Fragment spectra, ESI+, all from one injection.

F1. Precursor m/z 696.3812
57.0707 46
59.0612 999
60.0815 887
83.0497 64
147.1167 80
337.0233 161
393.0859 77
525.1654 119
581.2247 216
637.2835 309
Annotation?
By mass alone: 147.1167 C11H15+, 83.0497 C5H7O+. No confident formula. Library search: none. Elutes at 249 s.

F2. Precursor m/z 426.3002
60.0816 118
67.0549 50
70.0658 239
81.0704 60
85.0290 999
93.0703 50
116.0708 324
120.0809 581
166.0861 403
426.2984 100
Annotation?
Likely formula C27H39NO3 ([M+H]+, ion C27H40NO3+). Likely class: Carboxylic acids and derivatives. Elutes at 253 s.
Annotated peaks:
60.0816 C3H10N+
67.0549 C5H7+
70.0658 C4H8N+
81.0704 C6H9+
85.0290 C4H5O2+
93.0703 C7H9+
116.0708 C5H10NO2+
120.0809 C8H10N+
166.0861 C9H12NO2+
426.2984 C27H40NO3+ precursor

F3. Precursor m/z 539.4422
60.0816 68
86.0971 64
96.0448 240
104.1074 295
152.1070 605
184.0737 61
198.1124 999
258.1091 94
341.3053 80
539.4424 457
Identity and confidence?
By mass alone: 152.1070 C9H14NO+, 104.1074 C5H14NO+, 96.0448 C5H6NO+, 86.0971 C5H12N+. Tentative formulas, best first: C31H59N2O5+ 0.48. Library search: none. Elutes at 263 s.

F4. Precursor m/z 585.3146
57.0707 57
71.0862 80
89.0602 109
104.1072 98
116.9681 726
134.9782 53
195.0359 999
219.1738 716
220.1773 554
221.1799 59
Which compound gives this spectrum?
By mass alone: 104.1072 C5H14NO+, 89.0602 C4H9O2+, 71.0862 C5H11+. No confident formula. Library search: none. Elutes at 263 s.

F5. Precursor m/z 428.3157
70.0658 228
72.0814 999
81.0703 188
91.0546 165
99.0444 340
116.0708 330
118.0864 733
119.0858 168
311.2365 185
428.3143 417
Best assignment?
Tentatively the lipid FA 22:6 amide of valine (C27H41NO3, [M+H]+). Elutes at 270 s.
Annotated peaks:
70.0658 C4H8N+
72.0814 C4H10N+
81.0703 C6H9+
91.0546 C7H7+
99.0444 C5H7O2+
116.0708 C5H10NO2+
118.0864 C5H12NO2+
119.0858 C9H11+
428.3143 C27H42NO3+ precursor

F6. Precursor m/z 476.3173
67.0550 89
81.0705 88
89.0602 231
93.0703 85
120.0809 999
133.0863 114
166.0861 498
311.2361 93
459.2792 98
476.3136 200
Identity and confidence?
Tentatively the lipid FA 22:6 amide of phenylalanine (C31H41NO3, [M+H]+). Elutes at 271 s.
Annotated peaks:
67.0550 C5H7+
81.0705 C6H9+
93.0703 C7H9+
120.0809 C8H10N+
166.0861 C9H12NO2+
476.3136 C31H42NO3+ precursor

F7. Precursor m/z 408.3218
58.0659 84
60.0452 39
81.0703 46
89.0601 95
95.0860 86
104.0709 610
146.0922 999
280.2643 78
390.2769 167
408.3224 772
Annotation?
Likely formula C23H41N3O3 ([M+H]+, ion C23H42N3O3+). A better scan would help confirm this. Elutes at 271 s.
Chance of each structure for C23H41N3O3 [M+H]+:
CCCCCC=CCC=CCCCCCCCC(=O)NC(=N)N(C)CC(=O)OC (in silico): 14%
none of these: 86%
Annotated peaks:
58.0659 C3H8N+
81.0703 C6H9+
95.0860 C7H11+
104.0709 C4H10NO2+
146.0922 C5H12N3O2+
280.2643 C18H34NO+
408.3224 C23H42N3O3+ precursor

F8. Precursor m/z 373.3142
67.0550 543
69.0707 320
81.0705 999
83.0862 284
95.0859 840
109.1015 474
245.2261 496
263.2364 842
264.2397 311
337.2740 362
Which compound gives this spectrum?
Likely the lipid MG 18:2 (C21H38O4, [M+NH4]+). The selected precursor is its M+1 isotope peak. Elutes at 280 s.

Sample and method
Species: Homo sapiens
MS platform: Q-Exactive MS
Study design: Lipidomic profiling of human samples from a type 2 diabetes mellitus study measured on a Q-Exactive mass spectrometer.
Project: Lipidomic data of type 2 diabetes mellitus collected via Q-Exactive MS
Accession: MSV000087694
